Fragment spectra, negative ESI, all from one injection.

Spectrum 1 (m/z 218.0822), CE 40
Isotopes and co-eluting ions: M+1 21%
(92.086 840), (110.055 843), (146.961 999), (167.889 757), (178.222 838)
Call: Tentative composition C12H12NO3-. Some main peaks are unassigned, so the spectrum may be mixed. Retention time: 9.0 min.

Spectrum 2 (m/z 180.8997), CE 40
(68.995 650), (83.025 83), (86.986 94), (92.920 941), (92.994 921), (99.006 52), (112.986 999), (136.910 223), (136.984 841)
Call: Reads as inorganic or metal-containing ion. The spectrum may be mixed. Retention time: 9.0 min.

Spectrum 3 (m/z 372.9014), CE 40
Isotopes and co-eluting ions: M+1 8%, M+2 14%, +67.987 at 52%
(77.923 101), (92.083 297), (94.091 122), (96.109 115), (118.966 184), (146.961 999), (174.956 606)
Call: Reads as inorganic or metal-containing ion. Retention time: 8.6 min.

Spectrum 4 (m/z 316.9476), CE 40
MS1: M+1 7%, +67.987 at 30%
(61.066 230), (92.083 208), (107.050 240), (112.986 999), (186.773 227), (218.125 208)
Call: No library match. Formula: undetermined. Retention time: 8.7 min.

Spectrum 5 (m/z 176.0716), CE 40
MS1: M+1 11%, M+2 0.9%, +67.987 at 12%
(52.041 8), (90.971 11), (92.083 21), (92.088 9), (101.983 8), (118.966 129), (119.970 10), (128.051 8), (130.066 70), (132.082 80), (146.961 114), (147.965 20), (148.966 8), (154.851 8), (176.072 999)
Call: Composition C10H10NO2-; not identified further. Retention time: 9.1 min.

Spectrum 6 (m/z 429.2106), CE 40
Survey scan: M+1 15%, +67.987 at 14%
(64.929 171), (92.084 236), (146.109 173), (201.114 279) C10H17O4-, (223.095 325) C10H16NaO4-, (361.221 999), (383.207 256)
Call: Tentative composition C19H34NaO9-. Another ion of the same compound would help confirm this. Retention time: 9.0 min.

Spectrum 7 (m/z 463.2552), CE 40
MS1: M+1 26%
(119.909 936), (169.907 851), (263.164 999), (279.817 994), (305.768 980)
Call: Tentative composition C22H39O10-. Another ion of the same compound would help confirm this. Some main peaks are unassigned, so the spectrum may be mixed. Retention time: 9.2 min.

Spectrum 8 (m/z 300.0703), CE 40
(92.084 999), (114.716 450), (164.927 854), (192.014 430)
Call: Composition C10H15NNaO8-; not identified further. Another ion of the same compound would help confirm this. Some main peaks are unassigned, so the spectrum may be mixed. Retention time: 8.6 min.

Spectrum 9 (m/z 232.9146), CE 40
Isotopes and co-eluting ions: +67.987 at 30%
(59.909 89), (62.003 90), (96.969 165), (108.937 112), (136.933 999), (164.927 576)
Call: Reads as inorganic or metal-containing ion. Retention time: 9.1 min.

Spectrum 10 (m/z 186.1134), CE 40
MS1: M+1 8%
(68.645 84), (87.393 102), (98.657 92), (144.103 999) C7H14NO2-, (177.601 95)
Call: Ion C9H16NO3-, likely [M-H]- of C9H17NO3; structure open. A better scan would help confirm this. Retention time: 9.1 min.
Possible structures for C9H17NO3 [M-H]- (probability): 2-acetamidoheptanoic acid, CCCCCC(NC(C)=O)C(=O)O: 21% | 2-acetamido-5-methylhexanoic acid, CC(=O)NC(CCC(C)C)C(=O)O: 3% | none of these: 76%

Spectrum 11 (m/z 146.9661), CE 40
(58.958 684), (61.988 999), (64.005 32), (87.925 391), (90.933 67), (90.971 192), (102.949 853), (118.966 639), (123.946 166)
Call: Reads as inorganic or metal-containing ion. The spectrum may be mixed. Retention time: 9.1 min.

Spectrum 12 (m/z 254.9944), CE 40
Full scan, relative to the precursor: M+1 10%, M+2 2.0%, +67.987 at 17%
(79.957 241), (80.965 30), (107.050 999) C7H7O-, (187.007 628) C7H7O4S-
Call: Tentatively p-Cresol sulfate, Cc1ccc(OS(=O)(=O)O)cc1 (C7H8O4S, [M-H+HCOONa]-). Another ion of the same compound would help confirm this. Retention time: 8.7 min.

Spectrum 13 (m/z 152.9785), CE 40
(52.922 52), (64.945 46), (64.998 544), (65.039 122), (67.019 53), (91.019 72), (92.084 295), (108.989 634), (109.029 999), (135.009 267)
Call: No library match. Formula: undetermined. Neutral losses: CO2 to 108.989. The spectrum may be mixed. Retention time: 9.0 min.

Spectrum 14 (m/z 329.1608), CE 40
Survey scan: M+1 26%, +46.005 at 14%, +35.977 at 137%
(87.008 999) C3H3O3-, (97.066 326) C6H9O-, (103.910 295), (143.071 372) C7H11O3-, (169.183 260)
Call: Tentative composition C16H25O7-. Retention time: 8.6 min.

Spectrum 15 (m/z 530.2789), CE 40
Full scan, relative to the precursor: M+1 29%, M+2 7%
(67.048 34), (79.957 239), (92.085 38), (106.981 160) C2H3O3S-, (124.008 54) C2H6NO3S-, (133.008 41), (145.115 38), (201.252 37), (280.695 42), (357.979 47), (499.171 54), (509.915 41), (530.279 999) C26H44NO8S- precursor
Call: Ion C26H44NO8S-, likely [M-H]- of C26H45NO8S; structure open. A better scan would help confirm this. Retention time: 8.7 min.
Possible structures for C26H45NO8S [M-H]- (probability): CC(CCC(=O)NCCS(=O)(=O)O)C1CCC2(O)C3C(O)CC4CC(O)CC(O)C4(C)C3CCC12C: 16% | CC(CCC(=O)NCCS(=O)(=O)O)C1CCC2C3C(O)CC4C(O)C(O)CCC4(C)C3CC(O)C12C: 12% | CCC12CCC(O)CC1C(O)C(O)C1C3CCC(C(C)CCC(=O)NCCS(=O)(=O)O)C3C(O)CC12: 8% | CC(CC(O)C(=O)NCCS(=O)(=O)O)C1CC(O)C2C3C(O)CC4CC(O)CCC4(C)C3CCC12C: 3% | none of these: 61%

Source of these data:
Organism: Canis lupus familiaris
MS platform: Thermo Q Exactive Orbitrap
Study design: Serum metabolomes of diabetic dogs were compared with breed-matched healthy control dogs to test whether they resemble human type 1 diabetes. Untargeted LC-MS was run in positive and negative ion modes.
Material: serum
This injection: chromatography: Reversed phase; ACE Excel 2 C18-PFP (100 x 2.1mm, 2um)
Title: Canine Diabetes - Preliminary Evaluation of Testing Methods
